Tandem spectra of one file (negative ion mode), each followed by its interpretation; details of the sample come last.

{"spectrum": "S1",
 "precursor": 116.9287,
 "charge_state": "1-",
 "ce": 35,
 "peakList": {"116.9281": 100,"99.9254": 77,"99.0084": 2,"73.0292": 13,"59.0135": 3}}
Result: Likely inorganic or metal-containing ion. A better scan would help confirm this. (p = 0.78). Observed at 4.2 min.

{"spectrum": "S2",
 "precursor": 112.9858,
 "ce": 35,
 "peakList": {"112.9851": [2, "precursor"],"69.0342": 2,"68.9954": [100, "CF3- (loss of CO2)"]}}
Result: Likely Trifluoroacetic acid, O=C(O)C(F)(F)F (C2HF3O2, [M-H]-). A better scan would help confirm this. (p = 0.77). Observed at 4.2 min.
Chance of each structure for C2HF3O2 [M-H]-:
Trifluoroacetic acid, O=C(O)C(F)(F)F (0.77)
none of these (0.23)

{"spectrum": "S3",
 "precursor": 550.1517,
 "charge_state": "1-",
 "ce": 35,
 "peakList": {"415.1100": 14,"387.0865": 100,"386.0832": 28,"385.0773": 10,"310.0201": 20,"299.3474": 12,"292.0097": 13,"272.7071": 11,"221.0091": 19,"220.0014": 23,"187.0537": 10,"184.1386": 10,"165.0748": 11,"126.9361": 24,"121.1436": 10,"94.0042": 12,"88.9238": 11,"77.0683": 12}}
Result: Tentative formulas, best first: C24H28N3O10S- (67% of fragment height). Observed at 4.2 min.

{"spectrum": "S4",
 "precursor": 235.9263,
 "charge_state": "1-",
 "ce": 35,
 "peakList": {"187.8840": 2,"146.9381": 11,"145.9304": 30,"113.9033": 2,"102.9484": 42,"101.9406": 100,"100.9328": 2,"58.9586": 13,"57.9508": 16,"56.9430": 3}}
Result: Likely inorganic or metal-containing ion. (p = 0.80). Observed at 4.2 min.

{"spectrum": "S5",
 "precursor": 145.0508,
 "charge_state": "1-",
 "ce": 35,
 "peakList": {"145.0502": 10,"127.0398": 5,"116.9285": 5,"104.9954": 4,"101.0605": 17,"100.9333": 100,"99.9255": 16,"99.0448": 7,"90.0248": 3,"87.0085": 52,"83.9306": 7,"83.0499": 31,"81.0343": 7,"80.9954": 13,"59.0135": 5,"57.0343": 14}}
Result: The ion is C6H9O4-. Much of the strong signal is not assigned to this ion. Observed at 4.2 min.

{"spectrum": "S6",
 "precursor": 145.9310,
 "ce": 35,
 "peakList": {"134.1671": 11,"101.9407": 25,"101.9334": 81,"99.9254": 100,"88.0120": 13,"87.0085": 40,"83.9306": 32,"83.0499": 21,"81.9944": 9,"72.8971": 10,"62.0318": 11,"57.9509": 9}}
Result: Likely inorganic or metal-containing ion. (p = 0.80). Observed at 4.2 min.

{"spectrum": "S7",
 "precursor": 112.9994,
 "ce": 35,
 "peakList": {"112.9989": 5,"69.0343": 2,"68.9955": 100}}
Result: The ion is C3HN2O3-. Much of the strong signal is not assigned to this ion. The spectrum may be mixed. Observed at 4.2 min.

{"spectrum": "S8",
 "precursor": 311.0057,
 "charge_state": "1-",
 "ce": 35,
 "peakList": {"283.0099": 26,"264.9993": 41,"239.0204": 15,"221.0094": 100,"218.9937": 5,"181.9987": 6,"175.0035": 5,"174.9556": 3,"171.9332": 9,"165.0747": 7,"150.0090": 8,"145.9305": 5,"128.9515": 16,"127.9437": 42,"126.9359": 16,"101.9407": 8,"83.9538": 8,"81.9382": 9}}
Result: Neutral losses: CO to 283.0099, CH2O2 to 264.9993. Observed at 4.2 min.

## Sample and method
Species: Homo sapiens
Acquired on: Thermo Orbitrap Fusion Lumos Tribrid
Clinical group: leukemia
Method: reversed-phase negative mode
Material: pre-infusion CD19 CAR-T cells
Sample: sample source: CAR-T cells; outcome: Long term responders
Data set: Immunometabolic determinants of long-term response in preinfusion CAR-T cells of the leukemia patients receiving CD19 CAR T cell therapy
